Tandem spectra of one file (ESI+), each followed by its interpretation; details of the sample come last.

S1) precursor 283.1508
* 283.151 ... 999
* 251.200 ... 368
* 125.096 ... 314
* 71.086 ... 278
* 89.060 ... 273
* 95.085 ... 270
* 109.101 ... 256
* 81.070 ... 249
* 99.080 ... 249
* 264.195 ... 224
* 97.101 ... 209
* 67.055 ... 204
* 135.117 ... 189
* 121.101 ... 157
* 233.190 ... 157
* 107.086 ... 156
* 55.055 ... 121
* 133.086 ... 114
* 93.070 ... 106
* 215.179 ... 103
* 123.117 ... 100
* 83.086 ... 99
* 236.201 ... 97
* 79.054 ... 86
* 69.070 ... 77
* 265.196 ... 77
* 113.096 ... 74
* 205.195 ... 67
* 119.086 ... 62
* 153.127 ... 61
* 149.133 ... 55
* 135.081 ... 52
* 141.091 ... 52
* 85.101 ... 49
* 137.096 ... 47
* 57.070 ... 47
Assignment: Likely formula C13H24O5 ([M+Na]+, ion C13H24NaO5+). Another ion of the same compound would help confirm this. (p = 0.73). Eluted at 4.2 min.
Peak assignments: m/z 283.151 precursor | m/z 153.127 C10H17O+ | m/z 149.133 C11H17+ | m/z 141.091 C8H13O2+ | m/z 137.096 C9H13O+ | m/z 135.117 C10H15+ | m/z 135.081 C9H11O+ | m/z 133.086 C6H13O3+ | m/z 125.096 C8H13O+ | m/z 123.117 C9H15+ | m/z 121.101 C9H13+ | m/z 119.086 C9H11+ | m/z 113.096 C7H13O+ | m/z 109.101 C8H13+ | m/z 107.086 C8H11+ | m/z 99.080 C6H11O+ | m/z 97.101 C7H13+ | m/z 95.085 C7H11+ | m/z 93.070 C7H9+ | m/z 89.060 C4H9O2+ | m/z 85.101 C6H13+ | m/z 83.086 C6H11+ | m/z 81.070 C6H9+ | m/z 79.054 C6H7+ | m/z 71.086 C5H11+ | m/z 69.070 C5H9+ | m/z 67.055 C5H7+ | m/z 57.070 C4H9+ | m/z 55.055 C4H7+

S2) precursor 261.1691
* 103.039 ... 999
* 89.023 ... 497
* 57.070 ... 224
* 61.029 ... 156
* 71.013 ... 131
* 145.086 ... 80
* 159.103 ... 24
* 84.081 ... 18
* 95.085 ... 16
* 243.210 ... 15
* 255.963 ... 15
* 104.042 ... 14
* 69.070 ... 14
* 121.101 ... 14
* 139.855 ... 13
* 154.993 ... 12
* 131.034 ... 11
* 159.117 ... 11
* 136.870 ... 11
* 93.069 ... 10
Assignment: Likely formula C13H24O5 ([M+H]+, ion C13H25O5+). (p = 0.83). Eluted at 4.3 min.
Peak assignments: m/z 145.086 C7H13O3+ | m/z 103.039 C4H7O3+ | m/z 89.023 C3H5O3+ | m/z 71.013 C3H3O2+ | m/z 61.029 C2H5O2+ | m/z 57.070 C4H9+

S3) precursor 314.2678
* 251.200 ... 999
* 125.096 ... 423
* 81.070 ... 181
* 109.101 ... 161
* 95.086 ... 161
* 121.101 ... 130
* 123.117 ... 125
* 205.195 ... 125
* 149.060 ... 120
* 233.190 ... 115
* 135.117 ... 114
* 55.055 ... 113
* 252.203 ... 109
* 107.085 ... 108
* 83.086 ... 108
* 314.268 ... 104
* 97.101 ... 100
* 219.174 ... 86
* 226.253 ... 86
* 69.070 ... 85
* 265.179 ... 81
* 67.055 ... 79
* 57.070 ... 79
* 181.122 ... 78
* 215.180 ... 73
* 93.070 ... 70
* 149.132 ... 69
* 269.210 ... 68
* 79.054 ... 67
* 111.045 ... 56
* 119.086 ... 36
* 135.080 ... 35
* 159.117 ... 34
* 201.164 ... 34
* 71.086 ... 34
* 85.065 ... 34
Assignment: Tentatively the lipid FA 18:2;O (C18H32O3, [M+NH4]+). (p = 0.50). Eluted at 4.3 min.
Peak assignments: m/z 314.268 precursor | m/z 269.210 C16H29O3+ (C2H7N lost) | m/z 251.200 C16H27O2+ (C2H9NO lost) | m/z 233.190 C16H25O+ (C2H11NO2 lost) | m/z 226.253 C15H32N+ (C3H4O3 lost) | m/z 219.174 C15H23O+ (C3H13NO2 lost) | m/z 215.180 C16H23+ (C2H13NO3 lost) | m/z 205.195 C15H25+ | m/z 149.132 C11H17+ | m/z 135.117 C10H15+ | m/z 125.096 C8H13O+ | m/z 123.117 C9H15+ | m/z 121.101 C9H13+ | m/z 111.045 C6H7O2+ | m/z 109.101 C8H13+ | m/z 107.085 C8H11+ | m/z 97.101 C7H13+ | m/z 95.086 C7H11+ | m/z 93.070 C7H9+ | m/z 83.086 C6H11+ | m/z 81.070 C6H9+ | m/z 79.054 C6H7+ | m/z 69.070 C5H9+ | m/z 67.055 C5H7+ | m/z 57.070 C4H9+ | m/z 55.055 C4H7+

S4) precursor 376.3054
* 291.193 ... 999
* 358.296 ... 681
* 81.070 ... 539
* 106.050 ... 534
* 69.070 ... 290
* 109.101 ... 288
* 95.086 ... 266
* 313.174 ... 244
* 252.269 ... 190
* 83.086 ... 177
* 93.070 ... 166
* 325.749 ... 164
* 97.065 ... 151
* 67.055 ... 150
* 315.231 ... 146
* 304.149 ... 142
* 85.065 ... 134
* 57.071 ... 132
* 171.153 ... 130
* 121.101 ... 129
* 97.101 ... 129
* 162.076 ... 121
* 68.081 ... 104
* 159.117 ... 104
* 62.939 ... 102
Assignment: Composition C20H42NO5+; not identified further. (p = 0.94). Eluted at 4.3 min.
Peak assignments: m/z 358.296 C20H40NO4+ (H2O lost) | m/z 252.269 C17H34N+ | m/z 162.076 C6H12NO4+ | m/z 159.117 C12H15+ | m/z 121.101 C9H13+ | m/z 109.101 C8H13+ | m/z 106.050 C3H8NO3+ | m/z 97.101 C7H13+ | m/z 97.065 C6H9O+ | m/z 95.086 C7H11+ | m/z 93.070 C7H9+ | m/z 85.065 C5H9O+ | m/z 83.086 C6H11+ | m/z 81.070 C6H9+ | m/z 69.070 C5H9+ | m/z 67.055 C5H7+ | m/z 57.071 C4H9+

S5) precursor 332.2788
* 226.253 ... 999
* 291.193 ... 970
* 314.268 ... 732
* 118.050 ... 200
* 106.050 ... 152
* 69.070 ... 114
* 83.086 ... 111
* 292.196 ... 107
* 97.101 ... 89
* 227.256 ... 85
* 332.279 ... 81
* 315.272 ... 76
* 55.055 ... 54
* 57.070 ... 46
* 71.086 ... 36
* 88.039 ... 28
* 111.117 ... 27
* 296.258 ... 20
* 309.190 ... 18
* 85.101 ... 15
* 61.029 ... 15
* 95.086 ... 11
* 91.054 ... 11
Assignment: Tentative composition C18H38NO4+. (p = 0.63). Eluted at 4.3 min.
Peak assignments: m/z 332.279 precursor | m/z 314.268 C18H36NO3+ (H2O lost) | m/z 226.253 C15H32N+ | m/z 118.050 C4H8NO3+ | m/z 106.050 C3H8NO3+ | m/z 97.101 C7H13+ | m/z 83.086 C6H11+ | m/z 69.070 C5H9+ | m/z 57.070 C4H9+ | m/z 55.055 C4H7+

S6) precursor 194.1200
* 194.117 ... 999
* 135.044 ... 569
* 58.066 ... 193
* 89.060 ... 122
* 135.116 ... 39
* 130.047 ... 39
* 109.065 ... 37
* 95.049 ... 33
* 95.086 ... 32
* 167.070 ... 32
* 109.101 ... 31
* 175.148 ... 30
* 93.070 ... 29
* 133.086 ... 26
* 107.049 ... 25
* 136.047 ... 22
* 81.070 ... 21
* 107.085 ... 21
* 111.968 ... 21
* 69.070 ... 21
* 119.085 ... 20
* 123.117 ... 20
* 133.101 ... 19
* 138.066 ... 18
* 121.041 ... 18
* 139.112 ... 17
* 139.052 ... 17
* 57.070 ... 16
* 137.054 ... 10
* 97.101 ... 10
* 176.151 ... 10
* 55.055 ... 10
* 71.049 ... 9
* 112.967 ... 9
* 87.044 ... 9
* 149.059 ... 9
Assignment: Likely formula C11H15NO2 ([M+H]+, ion C11H16NO2+). (p = 0.78). Eluted at 4.3 min.
Peak assignments: m/z 194.117 precursor | m/z 135.116 C10H15+ (CHNO2 lost) | m/z 135.044 C8H7O2+ (C3H9N lost) | m/z 109.101 C8H13+ (C3H3NO2 lost) | m/z 109.065 C7H9O+ (C4H7NO lost) | m/z 107.049 C7H7O+ (C4H9NO lost) | m/z 95.086 C7H11+ (C4H5NO2 lost) | m/z 95.049 C6H7O+ (C5H9NO lost) | m/z 93.070 C7H9+ | m/z 58.066 C3H8N+
Possible structures for C11H15NO2 [M+H]+ (probability): Butyl 4-aminobenzoate, CCCCOC(=O)c1ccc(N)cc1, p=20% | pentyl pyridine-4-carboxylate, CCCCCOC(=O)c1ccncc1, p=4% | none of these, p=76%

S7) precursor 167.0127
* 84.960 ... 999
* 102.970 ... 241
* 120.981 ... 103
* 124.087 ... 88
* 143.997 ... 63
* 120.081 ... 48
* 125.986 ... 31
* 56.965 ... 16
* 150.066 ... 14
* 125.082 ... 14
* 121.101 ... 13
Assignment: Likely calcium adduct ion: CaC5H7N2O2+. (p = 0.86). Eluted at 4.3 min.

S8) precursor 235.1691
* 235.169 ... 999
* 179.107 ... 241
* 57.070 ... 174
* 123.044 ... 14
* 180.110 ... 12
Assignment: Tentatively 3,5-Ditert-butyl-4-hydroxybenzaldehyde, CC(C)(C)c1cc(C=O)cc(C(C)(C)C)c1O or a related isomer (C15H22O2, [M+H]+). (p = 0.59). Eluted at 4.4 min.
Peak assignments: m/z 235.169 precursor | m/z 179.107 C11H15O2+ (C4H8 lost) | m/z 123.044 C7H7O2+ | m/z 57.070 C4H9+
Possible structures for C15H22O2 [M+H]+ (probability): 3,5-Ditert-butyl-4-hydroxybenzaldehyde, CC(C)(C)c1cc(C=O)cc(C(C)(C)C)c1O, p=44% | 3,5-Di-tert-butylsalicylaldehyde, CC(C)(C)c1cc(C=O)c(O)c(C(C)(C)C)c1, p=6% | none of these, p=50%

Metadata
Source given for the study: environmental samples
MS platform: Q Exactive
Preparation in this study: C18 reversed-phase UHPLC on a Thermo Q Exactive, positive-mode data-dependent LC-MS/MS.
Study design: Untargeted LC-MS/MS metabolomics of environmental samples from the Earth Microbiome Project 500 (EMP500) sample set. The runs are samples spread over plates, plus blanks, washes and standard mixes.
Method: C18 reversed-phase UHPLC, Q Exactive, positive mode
Title: EMP 500 Metabolomics
